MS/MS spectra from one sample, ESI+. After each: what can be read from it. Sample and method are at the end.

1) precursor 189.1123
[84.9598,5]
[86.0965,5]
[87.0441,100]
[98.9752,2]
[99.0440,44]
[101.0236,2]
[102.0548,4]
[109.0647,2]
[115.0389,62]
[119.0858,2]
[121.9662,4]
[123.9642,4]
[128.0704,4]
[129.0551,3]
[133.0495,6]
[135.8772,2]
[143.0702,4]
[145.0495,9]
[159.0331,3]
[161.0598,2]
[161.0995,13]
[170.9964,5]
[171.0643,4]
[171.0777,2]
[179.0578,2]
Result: Ion C9H17O4+, likely [M+H]+ of C9H16O4; structure open. (p = 0.77). Retention 30 s.
Possible structures for C9H16O4 [M+H]+ (probability): Diethyl glutarate, CCOC(=O)CCCC(=O)OCC (0.18); 5-butoxy-5-oxopentanoic acid, CCCCOC(=O)CCCC(=O)O (0.04); not listed (0.78)
Peaks: m/z 145.0495 C6H9O4+ (C3H8 lost); m/z 143.0702 C7H11O3+ (C2H6O lost); m/z 133.0495 C5H9O4+ (C4H8 lost); m/z 115.0389 C5H7O3+ (C4H10O lost); m/z 99.0440 C5H7O2+ (C4H10O2 lost); m/z 87.0441 C4H7O2+

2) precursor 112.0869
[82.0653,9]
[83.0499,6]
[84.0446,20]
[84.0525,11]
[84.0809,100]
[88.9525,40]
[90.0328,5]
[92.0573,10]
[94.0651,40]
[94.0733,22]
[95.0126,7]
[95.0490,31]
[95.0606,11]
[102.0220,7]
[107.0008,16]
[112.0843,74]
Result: Ion C5H10N3+, likely [M+H]+ of C5H9N3; structure open. Retention 32 s.

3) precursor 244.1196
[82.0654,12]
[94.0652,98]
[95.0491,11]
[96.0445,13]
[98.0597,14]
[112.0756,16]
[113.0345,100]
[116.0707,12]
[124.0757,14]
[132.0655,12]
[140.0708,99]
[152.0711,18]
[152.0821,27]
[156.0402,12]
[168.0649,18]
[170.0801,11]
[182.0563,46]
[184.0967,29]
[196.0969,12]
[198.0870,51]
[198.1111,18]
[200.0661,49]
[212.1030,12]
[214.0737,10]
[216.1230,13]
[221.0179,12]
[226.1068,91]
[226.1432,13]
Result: Low-mass fragments fit 152.0711 C8H10NO2+, 140.0708 C7H10NO2+, 132.0655 C5H10NO3+, 124.0757 C7H10NO+, 116.0707 C5H10NO2+, 112.0756 C6H10NO+, 96.0445 C5H6NO+, 95.0491 C6H7O+, 94.0652 C6H8N+, 82.0654 C5H8N+. Retention 32 s.

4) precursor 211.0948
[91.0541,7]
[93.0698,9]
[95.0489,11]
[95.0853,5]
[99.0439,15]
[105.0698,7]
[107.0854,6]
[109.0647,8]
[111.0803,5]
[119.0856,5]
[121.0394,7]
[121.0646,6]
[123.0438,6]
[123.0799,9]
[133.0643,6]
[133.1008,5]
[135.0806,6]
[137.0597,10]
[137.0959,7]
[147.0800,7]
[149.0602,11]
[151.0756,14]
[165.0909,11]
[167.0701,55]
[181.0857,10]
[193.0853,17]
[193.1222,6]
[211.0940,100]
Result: Best ion formula, uncertain: C9H16NaO4+. This scan alone may not settle the call. (p = 0.83). Retention 38 s.
Peaks: m/z 211.0940 C9H16NaO4+ (precursor); m/z 151.0756 C9H11O2+ (H5NaO2 lost); m/z 137.0959 C9H13O+ (H3NaO3 lost); m/z 137.0597 C8H9O2+ (CH7NaO2 lost); m/z 133.0643 C9H9O+ (H7NaO3 lost); m/z 123.0799 C8H11O+ (CH5NaO3 lost); m/z 123.0438 C7H7O2+ (C2H9NaO2 lost); m/z 121.0646 C8H9O+ (CH7NaO3 lost); m/z 119.0856 C9H11+ (H5NaO4 lost); m/z 111.0803 C7H11O+; m/z 109.0647 C7H9O+; m/z 107.0854 C8H11+; m/z 105.0698 C8H9+; m/z 99.0439 C5H7O2+; m/z 95.0853 C7H11+; m/z 95.0489 C6H7O+; m/z 93.0698 C7H9+; m/z 91.0541 C7H7+

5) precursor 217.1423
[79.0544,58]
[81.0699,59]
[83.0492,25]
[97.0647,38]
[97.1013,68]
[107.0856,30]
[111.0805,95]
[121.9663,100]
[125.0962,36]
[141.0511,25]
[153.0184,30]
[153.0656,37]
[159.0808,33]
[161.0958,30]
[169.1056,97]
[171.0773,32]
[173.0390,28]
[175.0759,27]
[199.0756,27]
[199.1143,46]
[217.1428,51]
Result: The ion is C11H21O4+. This scan alone may not settle the call. Retention 41 s.

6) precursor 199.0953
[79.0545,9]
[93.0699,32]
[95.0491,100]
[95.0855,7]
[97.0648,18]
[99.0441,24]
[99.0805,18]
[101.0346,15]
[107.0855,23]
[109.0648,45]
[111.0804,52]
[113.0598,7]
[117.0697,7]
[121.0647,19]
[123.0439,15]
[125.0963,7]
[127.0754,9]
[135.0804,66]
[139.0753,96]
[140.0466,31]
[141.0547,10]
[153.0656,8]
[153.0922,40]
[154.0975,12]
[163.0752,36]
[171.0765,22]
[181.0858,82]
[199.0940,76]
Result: Neutral losses: H2O to 181.0858, 2 H2O to 163.0752, C2H4O2 to 139.0753. Low-mass fragments fit 171.0765 C7H11N2O3+, 141.0547 C7H9O3+, 127.0754 C7H11O2+, 121.0647 C8H9O+, 113.0598 C6H9O2+, 111.0804 C7H11O+, 109.0648 C7H9O+, 107.0855 C8H11+, 99.0805 C6H11O+, 99.0441 C5H7O2+, 97.0648 C6H9O+, 95.0855 C7H11+, 95.0491 C6H7O+, 93.0699 C7H9+, 79.0545 C6H7+. Retention 41 s.

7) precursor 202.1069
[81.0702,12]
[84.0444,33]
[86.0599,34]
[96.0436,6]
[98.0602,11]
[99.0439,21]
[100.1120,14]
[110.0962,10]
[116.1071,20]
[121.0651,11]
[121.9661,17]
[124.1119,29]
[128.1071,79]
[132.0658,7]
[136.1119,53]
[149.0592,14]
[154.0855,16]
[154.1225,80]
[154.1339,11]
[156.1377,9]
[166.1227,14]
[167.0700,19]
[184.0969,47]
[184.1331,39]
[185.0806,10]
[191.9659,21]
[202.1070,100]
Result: The ion is C9H16NO4+. This scan alone may not settle the call. (p = 0.95). Retention 42 s.
Peaks: m/z 202.1070 C9H16NO4+ (precursor); m/z 185.0806 C9H13O4+ (NH3 lost); m/z 184.0969 C9H14NO3+ (H2O lost); m/z 167.0700 C9H11O3+ (H2O + NH3 lost); m/z 154.0855 C8H12NO2+ (CH4O2 lost); m/z 149.0592 C9H9O2+ (2 H2O + NH3 lost); m/z 132.0658 C5H10NO3+ (C4H6O lost); m/z 128.1071 C7H14NO+ (C2H2O3 lost); m/z 124.1119 C8H14N+ (CH2O4 lost); m/z 121.0651 C8H9O+ (CH7NO3 lost); m/z 116.1071 C6H14NO+ (C3H2O3 lost); m/z 110.0962 C7H12N+ (C2H4O4 lost); m/z 100.1120 C6H14N+; m/z 99.0439 C5H7O2+; m/z 98.0602 C5H8NO+; m/z 96.0436 C5H6NO+; m/z 86.0599 C4H8NO+; m/z 84.0444 C4H6NO+; m/z 81.0702 C6H9+

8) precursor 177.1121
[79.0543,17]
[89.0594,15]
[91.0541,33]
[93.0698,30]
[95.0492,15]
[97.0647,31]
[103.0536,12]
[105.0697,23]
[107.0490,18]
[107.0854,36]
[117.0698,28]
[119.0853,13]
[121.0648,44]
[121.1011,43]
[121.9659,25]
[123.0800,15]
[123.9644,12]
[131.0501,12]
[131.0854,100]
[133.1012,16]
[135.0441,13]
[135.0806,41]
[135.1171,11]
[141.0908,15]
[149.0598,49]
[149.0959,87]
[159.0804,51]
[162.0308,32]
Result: Ion C8H17O4+, likely [M+H]+ of C8H16O4; structure open. Retention 43 s.

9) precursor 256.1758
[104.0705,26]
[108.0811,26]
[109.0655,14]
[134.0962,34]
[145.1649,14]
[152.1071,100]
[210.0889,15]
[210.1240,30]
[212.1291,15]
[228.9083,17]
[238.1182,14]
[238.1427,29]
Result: Best ion formula, uncertain: C10H26NO6+. Another ion of the same compound would help confirm this. (p = 0.90). Retention 44 s.
Peaks: m/z 152.1071 C9H14NO+; m/z 109.0655 C7H9O+

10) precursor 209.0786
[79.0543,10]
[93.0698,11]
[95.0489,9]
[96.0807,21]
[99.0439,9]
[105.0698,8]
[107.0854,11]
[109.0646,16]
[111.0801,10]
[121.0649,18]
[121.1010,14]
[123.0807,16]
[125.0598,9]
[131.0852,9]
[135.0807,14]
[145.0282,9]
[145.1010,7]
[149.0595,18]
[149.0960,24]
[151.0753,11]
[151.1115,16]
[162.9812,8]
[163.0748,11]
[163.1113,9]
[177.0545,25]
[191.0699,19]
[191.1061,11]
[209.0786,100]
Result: Ion C9H14NaO4+, likely [M+Na]+ of C9H14O4; structure open. Another ion of the same compound would help confirm this. (p = 0.89). Retention 47 s.
Peaks: m/z 209.0786 C9H14NaO4+ (precursor); m/z 151.0753 C9H11O2+ (H3NaO2 lost); m/z 149.0595 C9H9O2+ (H5NaO2 lost); m/z 125.0598 C7H9O2+ (C2H5NaO2 lost); m/z 123.0807 C8H11O+ (CH3NaO3 lost); m/z 121.0649 C8H9O+ (CH5NaO3 lost); m/z 111.0801 C7H11O+ (C2H3NaO3 lost); m/z 109.0646 C7H9O+; m/z 107.0854 C8H11+; m/z 105.0698 C8H9+; m/z 99.0439 C5H7O2+; m/z 95.0489 C6H7O+; m/z 93.0698 C7H9+; m/z 79.0543 C6H7+

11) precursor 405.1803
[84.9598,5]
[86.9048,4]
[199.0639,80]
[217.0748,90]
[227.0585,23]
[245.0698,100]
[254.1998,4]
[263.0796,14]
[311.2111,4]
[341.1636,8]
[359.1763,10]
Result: Candidate ion formulas, none certain: C16H29N4O6S+, score 0.32; C21H26FN2O5+, score 0.08. Retention 53 s.

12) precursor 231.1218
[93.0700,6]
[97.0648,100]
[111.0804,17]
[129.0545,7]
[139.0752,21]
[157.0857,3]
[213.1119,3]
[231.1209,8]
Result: Candidate ion formulas, none certain: C11H19O5+, score 0.87. The first would be C11H18O5 as [M+H]+. Under C11H19O5+: fragments: 139.0752 C8H11O2+, 129.0545 C6H9O3+, 111.0804 C7H11O+, 97.0648 C6H9O+, 93.0700 C7H9+. Retention 53 s.

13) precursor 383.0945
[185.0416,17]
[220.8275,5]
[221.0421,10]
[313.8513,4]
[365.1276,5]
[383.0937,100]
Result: Ion C15H20NaO10+, likely [M+Na]+ of C15H20O10; structure open. (p = 0.76). Retention 54 s.
Possible structures for C15H20O10 [M+Na]+ (probability): Glucosyringic acid, COc1cc(C(=O)O)cc(OC)c1OC1OC(CO)C(O)C(O)C1O (0.15); COc1cc(C(=O)OC2OC(CO)C(O)C(O)C2O)cc(O)c1OC (0.09); Benzoic acid + 1O, 2MeO, O-Hex, COc1cc(C(=O)OC2OC(CO)C(O)C(O)C2O)cc(OC)c1O (0.08); COc1cc(C(=O)O)cc(CO)c1OC1OC(CO)C(O)C(O)C1O (0.07); not listed (0.61)
Peaks: m/z 383.0937 C15H20NaO10+ (precursor); m/z 221.0421 C9H10NaO5+; m/z 185.0416 C6H10NaO5+

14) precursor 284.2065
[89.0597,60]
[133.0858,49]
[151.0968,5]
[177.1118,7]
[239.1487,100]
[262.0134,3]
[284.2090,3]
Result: [M+NH4]+ of C12H26O6; best candidate, uncertain: 3,6,9,12,15-Pentaoxaheptadecan-1-ol, CCOCCOCCOCCOCCOCCO. Likely class: Organooxygen compounds. (p = 0.55). Retention 56 s.
Possible structures for C12H26O6 [M+NH4]+ (probability): 3,6,9,12,15-Pentaoxaheptadecan-1-ol, CCOCCOCCOCCOCCOCCO (0.55); not listed (0.45)
Peaks: m/z 284.2090 C12H30NO6+ (precursor); m/z 239.1487 C10H23O6+ (C2H7N lost); m/z 151.0968 C6H15O4+; m/z 133.0858 C6H13O3+; m/z 89.0597 C4H9O2+

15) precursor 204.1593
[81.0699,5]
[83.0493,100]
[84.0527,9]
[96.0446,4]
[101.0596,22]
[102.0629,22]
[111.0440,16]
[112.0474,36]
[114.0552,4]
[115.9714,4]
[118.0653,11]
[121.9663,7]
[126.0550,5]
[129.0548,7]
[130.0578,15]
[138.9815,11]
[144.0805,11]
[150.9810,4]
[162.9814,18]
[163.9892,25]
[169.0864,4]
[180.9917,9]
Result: Ion C10H22NO3+, likely [M+NH4]+ of C10H18O3; structure open. Retention 57 s.

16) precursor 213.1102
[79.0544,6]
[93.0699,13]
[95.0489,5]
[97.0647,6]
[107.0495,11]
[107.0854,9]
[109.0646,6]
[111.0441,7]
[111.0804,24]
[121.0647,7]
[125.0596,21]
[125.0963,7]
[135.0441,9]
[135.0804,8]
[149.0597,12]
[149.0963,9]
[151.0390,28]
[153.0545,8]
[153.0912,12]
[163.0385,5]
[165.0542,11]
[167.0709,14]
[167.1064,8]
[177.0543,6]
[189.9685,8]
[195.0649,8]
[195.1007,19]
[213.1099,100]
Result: Ion C9H18NaO4+, likely [M+Na]+ of C9H18O4; structure open. This scan alone may not settle the call. (p = 0.74). Retention 64 s.
Peaks: m/z 213.1099 C9H18NaO4+ (precursor); m/z 153.0912 C9H13O2+ (H5NaO2 lost); m/z 125.0596 C7H9O2+ (C2H9NaO2 lost); m/z 121.0647 C8H9O+ (CH9NaO3 lost); m/z 111.0804 C7H11O+; m/z 111.0441 C6H7O2+; m/z 109.0646 C7H9O+; m/z 107.0854 C8H11+; m/z 107.0495 C7H7O+; m/z 97.0647 C6H9O+; m/z 95.0489 C6H7O+; m/z 93.0699 C7H9+; m/z 79.0544 C6H7+

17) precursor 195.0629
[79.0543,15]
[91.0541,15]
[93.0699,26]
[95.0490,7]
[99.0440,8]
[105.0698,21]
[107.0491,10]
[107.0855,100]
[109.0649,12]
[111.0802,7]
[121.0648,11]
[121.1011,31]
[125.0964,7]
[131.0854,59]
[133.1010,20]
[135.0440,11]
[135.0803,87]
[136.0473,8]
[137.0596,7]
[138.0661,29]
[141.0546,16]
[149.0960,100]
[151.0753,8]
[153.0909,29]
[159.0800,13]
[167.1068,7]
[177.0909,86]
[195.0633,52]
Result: Best ion formula, uncertain: C8H12NaO4+. Retention 78 s.

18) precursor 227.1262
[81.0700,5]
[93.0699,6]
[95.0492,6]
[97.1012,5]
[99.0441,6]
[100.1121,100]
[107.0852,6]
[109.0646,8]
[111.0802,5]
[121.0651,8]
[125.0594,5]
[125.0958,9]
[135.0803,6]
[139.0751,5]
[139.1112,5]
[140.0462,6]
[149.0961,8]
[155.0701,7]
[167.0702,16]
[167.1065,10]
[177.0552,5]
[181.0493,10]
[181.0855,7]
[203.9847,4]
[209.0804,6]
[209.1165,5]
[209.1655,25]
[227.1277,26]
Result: Low-mass fragments fit 149.0961 C10H13O+, 121.0651 C8H9O+, 107.0852 C8H11+, 99.0441 C5H7O2+, 97.1012 C7H13+, 95.0492 C6H7O+, 93.0699 C7H9+, 81.0700 C6H9+. Retention 82 s.

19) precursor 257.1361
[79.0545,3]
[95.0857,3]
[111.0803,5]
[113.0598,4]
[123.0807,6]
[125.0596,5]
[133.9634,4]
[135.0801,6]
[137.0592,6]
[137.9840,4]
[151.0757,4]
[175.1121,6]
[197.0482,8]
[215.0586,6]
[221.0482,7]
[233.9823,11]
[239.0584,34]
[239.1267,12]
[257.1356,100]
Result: Best ion formula, uncertain: C11H22NaO5+. This scan alone may not settle the call. Retention 87 s.

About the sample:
Organism listed for the study: Homo sapiens
Acquired on: Q Exactive
Run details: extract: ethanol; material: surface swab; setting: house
Dataset: Homechem LCMS data
Keywords: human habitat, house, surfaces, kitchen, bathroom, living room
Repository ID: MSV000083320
